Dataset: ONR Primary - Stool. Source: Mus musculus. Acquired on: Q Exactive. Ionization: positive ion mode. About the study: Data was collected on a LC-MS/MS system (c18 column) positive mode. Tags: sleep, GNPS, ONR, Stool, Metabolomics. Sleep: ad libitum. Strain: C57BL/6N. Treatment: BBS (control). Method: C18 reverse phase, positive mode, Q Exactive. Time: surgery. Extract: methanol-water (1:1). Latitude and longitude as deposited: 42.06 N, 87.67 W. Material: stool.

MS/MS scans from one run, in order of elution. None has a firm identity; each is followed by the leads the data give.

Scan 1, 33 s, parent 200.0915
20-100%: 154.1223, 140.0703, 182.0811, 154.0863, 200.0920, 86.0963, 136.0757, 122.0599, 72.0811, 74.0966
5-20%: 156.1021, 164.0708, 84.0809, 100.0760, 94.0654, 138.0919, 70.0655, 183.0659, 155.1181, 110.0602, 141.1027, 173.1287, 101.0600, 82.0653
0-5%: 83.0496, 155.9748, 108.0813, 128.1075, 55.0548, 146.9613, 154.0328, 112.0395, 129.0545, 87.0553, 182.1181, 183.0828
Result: C9H14NO4+; most likely C9H13NO4 as [M+H]+. No structure assigned.
Assigned peaks: 55.0548 C4H7+ | 70.0655 C4H8N+ | 72.0811 C4H10N+ | 82.0653 C5H8N+ | 83.0496 C5H7O+ | 84.0809 C5H10N+ | 86.0963 C5H12N+ | 94.0654 C6H8N+ | 100.0760 C5H10NO+ | 101.0600 C5H9O2+ (loss of C4H5NO2) | 108.0813 C7H10N+ (loss of C2H4O4) | 110.0602 C6H8NO+ (loss of C3H6O3) | 112.0395 C5H6NO2+ (loss of C4H8O2) | 122.0599 C7H8NO+ (loss of C2H6O3) | 128.1075 C7H14NO+ (loss of C2O3) | 129.0545 C6H9O3+ (loss of C3H5NO) | 136.0757 C8H10NO+ (loss of CH2O2 + H2O) | 138.0919 C8H12NO+ (loss of CH2O3) | 140.0703 C7H10NO2+ (loss of C2H4O2) | 154.0863 C8H12NO2+ (loss of CH2O2) | 156.1021 C8H14NO2+ (loss of CO2) | 164.0708 C9H10NO2+ (loss of 2 H2O) | 182.0811 C9H12NO3+ (loss of H2O) | 183.0659 C9H11O4+ (loss of NH3) | 200.0920 C9H14NO4+ precursor

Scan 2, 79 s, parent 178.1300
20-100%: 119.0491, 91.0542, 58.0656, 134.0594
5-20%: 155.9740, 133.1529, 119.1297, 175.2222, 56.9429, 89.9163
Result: Fragments with one fitting formula: 119.1297 C4H15N4+, 58.0656 C3H8N+.

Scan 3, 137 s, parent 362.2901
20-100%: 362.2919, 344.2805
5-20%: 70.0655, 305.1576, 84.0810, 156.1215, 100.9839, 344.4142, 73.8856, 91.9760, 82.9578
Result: Tentative composition C19H40NO5+.
Chance of each structure for C19H39NO5 [M+H]+: 2-decyl-6-(hydroxymethyl)-3-(propylamino)oxane-2,4,5-triol, CCCCCCCCCCC1(O)OC(CO)C(O)C(O)C1NCCC 39% | CCCCCCCCCCCCC1(O)OC(CO)C(O)C(O)C1NC 6% | not listed 55%
Assigned peaks: 70.0655 C4H8N+ | 84.0810 C5H10N+ | 344.2805 C19H38NO4+ (loss of H2O) | 362.2919 C19H40NO5+ precursor
